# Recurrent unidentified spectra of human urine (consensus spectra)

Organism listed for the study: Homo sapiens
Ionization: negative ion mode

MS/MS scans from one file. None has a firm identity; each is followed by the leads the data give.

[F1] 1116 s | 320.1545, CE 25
143.0899:221[C8H15S- loss of C6H11NO5] 146.9611:62 173.1005:174[C9H17OS- loss of C5H9NO4] 174.9560:179 191.1111:999[C9H19O2S- loss of C5H7NO3] 294.0743:129 320.1539:632[precursor]
Result: Tentative composition C14H26NO5S-. Likely class: Carboxylic acids and derivatives. Confidence 0.69.
Chance of each structure for C14H27NO5S [M-H]-: CCCCCC(O)C(CCO)SCC(NC(C)=O)C(=O)O, p=34%; none of these, p=66%

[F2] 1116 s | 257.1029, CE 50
59.0131:123[C2H3O2- loss of C10H14O4] 73.0288:158[C3H5O2- loss of C9H12O4] 79.9565:68 81.0339:106[C5H5O- loss of C7H12O5] 83.0496:310[C5H7O- loss of C7H10O5] 93.0338:86[C6H5O- loss of C6H12O5] 95.0496:146[C6H7O- loss of C6H10O5] 97.0652:349[C6H9O- loss of C6H8O5] 98.0003:999[C4H2O3-•] 99.0078:164[C4H3O3- loss of C8H14O3] 109.0650:52[C7H9O- loss of C5H8O5] 123.0808:83[C8H11O- loss of C4H6O5] 133.0652:238[C9H9O- loss of C3H8O5] 149.0966:149[C10H13O- loss of C2H4O5] 151.1123:150[C10H15O- loss of C2H2O5] 169.1229:173[C10H17O2- loss of C2O4] 177.0188:305[C9H5O4- loss of C3H12O2] 177.0551:175[C10H9O3- loss of C2H8O3] 184.8760:64 195.1022:60[C11H15O3- loss of CH2O3] 219.8450:174 221.8420:365
Result: Tentatively the lipid FA 12:3;O4 (C12H18O6, [M-H]-). Confidence 0.54.

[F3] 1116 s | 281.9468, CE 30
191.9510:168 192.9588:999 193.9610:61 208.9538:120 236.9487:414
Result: Likely inorganic or metal-containing ion. Confidence 0.80.

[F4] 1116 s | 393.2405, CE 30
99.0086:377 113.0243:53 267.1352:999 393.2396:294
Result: Ranked ion formulas (unconfirmed): C19H38O6P-, score 0.58; C21H33N2O5-, score 0.38. The first would be C19H39O6P as [M-H]-. If C19H38O6P-: assigned ions: 267.1352 C11H24O5P-, 113.0243 C5H5O3-, 99.0086 C4H3O3-.

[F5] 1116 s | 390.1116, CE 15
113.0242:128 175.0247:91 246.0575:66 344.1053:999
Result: Neutral losses: CH2O2 to 344.1053. By mass alone: 113.0242 C5H5O3-. Ranked ion formulas (unconfirmed): C16H19F3N3O3S-, score 0.32.

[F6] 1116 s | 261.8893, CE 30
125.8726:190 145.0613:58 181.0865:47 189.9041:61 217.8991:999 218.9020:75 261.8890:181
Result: Likely inorganic or metal-containing ion. Confidence 0.80.

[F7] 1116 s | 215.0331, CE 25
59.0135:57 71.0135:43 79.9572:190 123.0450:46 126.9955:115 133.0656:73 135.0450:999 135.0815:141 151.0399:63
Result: By mass alone: 59.0135 C2H3O2-. Ranked ion formulas (unconfirmed): C7H8ClN4O2-, score 0.10.

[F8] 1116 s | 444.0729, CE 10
96.9592:44 113.0233:8 175.0242:13 345.1550:34 346.1578:9 398.0802:6 399.0743:131[C23H13NO6-•] 400.0820:19[C23H14NO6- loss of CO2] 401.0879:6 444.0721:999[precursor]
Result: Tentative composition C24H14NO8-. Confidence 0.65.

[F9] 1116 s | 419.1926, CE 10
113.0236:23[C5H5O3-] 175.0242:29[C6H7O6-] 230.0122:7 351.9386:10 419.1920:999[precursor]
Result: Likely formula C19H32O10 ([M-H]-, ion C19H31O10-). Confidence 0.85.

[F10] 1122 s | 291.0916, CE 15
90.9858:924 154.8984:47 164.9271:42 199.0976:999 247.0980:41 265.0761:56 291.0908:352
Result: Ranked ion formulas (unconfirmed): C12H19O6S-, score 0.36; C13H15N4O2S-, score 0.16.

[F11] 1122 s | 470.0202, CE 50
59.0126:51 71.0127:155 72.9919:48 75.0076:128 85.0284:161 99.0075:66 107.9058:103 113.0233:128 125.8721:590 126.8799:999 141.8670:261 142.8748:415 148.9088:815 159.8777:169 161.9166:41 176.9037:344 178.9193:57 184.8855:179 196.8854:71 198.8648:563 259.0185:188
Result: By mass alone: 75.0076 C2H3O3-, 71.0127 C3H3O2-, 59.0126 C2H3O2-.

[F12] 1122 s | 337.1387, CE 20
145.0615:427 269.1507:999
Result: By mass alone: 145.0615 C5H9N2O3-. Ranked ion formulas (unconfirmed): C16H21N2O6-, score 0.16.

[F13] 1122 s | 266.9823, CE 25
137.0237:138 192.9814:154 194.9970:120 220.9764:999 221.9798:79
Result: Neutral losses: CH2O2 to 220.9764, C2H2O3 to 192.9814. Ranked ion formulas (unconfirmed): C7H7O9S-, score 0.60. If C7H7O9S-: main product ions: 220.9764 C6H5O7S-, 194.9970 C5H7O6S-, 192.9814 C5H5O6S-, 137.0237 C7H5O3-.

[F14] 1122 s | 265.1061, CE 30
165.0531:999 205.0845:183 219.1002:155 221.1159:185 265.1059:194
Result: Neutral losses: CO2 to 221.1159, CH2O2 to 219.1002, C2H4O2 to 205.0845. Ranked ion formulas (unconfirmed): C12H16F3O3-, score 0.09.

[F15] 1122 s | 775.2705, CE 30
113.0227:95 318.9966:54[C10H7O12-] 345.1542:186[C16H25O8-] 346.1573:52 383.1012:999 384.1047:100 429.1067:215 457.1017:450 458.1051:40 591.1597:125[C24H31O17- loss of C10H16O3] 729.2645:544[C33H45O18- loss of CH2O2] 730.2677:129
Result: Tentative composition C34H47O20-. Confidence 0.53.

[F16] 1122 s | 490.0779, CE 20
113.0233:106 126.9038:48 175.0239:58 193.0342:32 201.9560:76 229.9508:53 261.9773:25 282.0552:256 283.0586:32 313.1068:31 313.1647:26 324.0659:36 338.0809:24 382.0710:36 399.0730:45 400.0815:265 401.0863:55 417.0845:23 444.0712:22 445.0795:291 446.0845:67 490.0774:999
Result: Ranked ion formulas (unconfirmed): C17H20N3O12S-, score 0.23; C18H21NO13P-, score 0.18.

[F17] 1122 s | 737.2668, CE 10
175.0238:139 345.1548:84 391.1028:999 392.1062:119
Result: Ranked ion formulas (unconfirmed): C35H45O17-, score 0.53. The first would be C35H46O17 as [M-H]-. If C35H45O17-: peaks explained: 391.1028 C19H19O9-, 345.1548 C16H25O8-, 175.0238 C6H7O6-.

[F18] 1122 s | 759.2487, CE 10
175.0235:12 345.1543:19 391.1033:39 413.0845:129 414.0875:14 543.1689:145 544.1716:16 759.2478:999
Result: Ranked ion formulas (unconfirmed): C44H39O12-, score 0.18; C37H43O17-, score 0.17.

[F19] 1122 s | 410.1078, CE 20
79.9565:25 113.0236:10[C5H5O3-] 138.0314:5[C7H6O3-•] 191.1070:8[C12H15O2-] 217.9885:13 330.1505:6[C19H21FNO3- loss of SO3] 410.1076:999[precursor]
Result: Likely formula C19H22FNO6S ([M-H]-, ion C19H21FNO6S-). Confidence 0.75.
Chance of each structure for C19H22FNO6S [M-H]-: COc1cc(OCC2CNCCC2c2ccc(F)cc2)ccc1OS(=O)(=O)O, p=34%; COc1ccc(OCC2CNCCC2c2ccc(F)cc2)cc1OS(=O)(=O)O (in silico), p=6%; none of these, p=60%

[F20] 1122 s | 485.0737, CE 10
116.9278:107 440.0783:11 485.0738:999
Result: Likely inorganic or metal-containing ion. This scan alone may not settle the call. Confidence 0.78.

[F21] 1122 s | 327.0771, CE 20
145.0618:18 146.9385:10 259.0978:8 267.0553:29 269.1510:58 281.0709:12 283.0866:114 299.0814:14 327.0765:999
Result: Neutral losses: CO to 299.0814, CO2 to 283.0866, CH2O2 to 281.0709, C2H4O2 to 267.0553.

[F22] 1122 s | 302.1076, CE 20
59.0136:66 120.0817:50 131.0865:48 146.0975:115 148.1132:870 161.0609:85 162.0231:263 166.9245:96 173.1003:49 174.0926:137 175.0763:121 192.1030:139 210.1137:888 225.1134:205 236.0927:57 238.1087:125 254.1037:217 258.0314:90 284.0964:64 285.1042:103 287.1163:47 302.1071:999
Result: Neutral losses: CH4S to 254.1037. Ranked ion formulas (unconfirmed): C13H20NO5S-, score 0.77. The first would be C13H21NO5S as [M-H]-. If C13H20NO5S-: fragments: 284.0964 C13H18NO4S-, 254.1037 C12H16NO5-, 238.1087 C12H16NO4-, 236.0927 C12H14NO4-, 225.1134 C12H17O4-, 210.1137 C11H16NO3-, 192.1030 C11H14NO2-, 175.0763 C11H11O2-, 174.0926 C11H12NO-, 173.1003 C9H17OS-, 162.0231 C5H8NO3S-, 161.0609 C10H9O2-, 148.1132 C10H14N-, 146.0975 C10H12N-, 131.0865 C10H11-, 120.0817 C8H10N-, 59.0136 C2H3O2-.
